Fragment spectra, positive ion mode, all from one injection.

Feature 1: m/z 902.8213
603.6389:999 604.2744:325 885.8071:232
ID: Composition C57H108NO6+; not identified further. RT = 1691 s

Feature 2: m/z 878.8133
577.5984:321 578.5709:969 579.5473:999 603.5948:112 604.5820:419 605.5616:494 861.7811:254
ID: Ion formula probably C55H106NO6+. The selected precursor is its M+2 isotope peak. RT = 1695 s

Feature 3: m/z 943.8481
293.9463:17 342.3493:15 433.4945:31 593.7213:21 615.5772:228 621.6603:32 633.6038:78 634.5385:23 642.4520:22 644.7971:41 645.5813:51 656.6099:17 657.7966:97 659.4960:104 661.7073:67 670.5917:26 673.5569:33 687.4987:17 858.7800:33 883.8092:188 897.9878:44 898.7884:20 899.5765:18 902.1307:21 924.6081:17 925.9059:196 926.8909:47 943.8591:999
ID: Ion formula probably C59H111N2O6+. Another ion of the same compound would help confirm this. RT = 1697 s

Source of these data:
Organism or sample type: Homo sapiens
Mass spectrometer: LTQ Orbitrap Velos
Study design: Lipidomics of human HEK293T cells to see how SARS-CoV-2 changes host lipids. Cells were either infected with SARS-CoV-2 or mock-infected, or transfected with individual viral proteins or an empty vector control.
Preparation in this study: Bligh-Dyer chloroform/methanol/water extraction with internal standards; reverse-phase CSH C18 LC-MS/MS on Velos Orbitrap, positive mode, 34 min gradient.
Material: cells
Strain: HEK293T
Time: 48 h
Treatment: viral protein NSP1 plasmid
Project: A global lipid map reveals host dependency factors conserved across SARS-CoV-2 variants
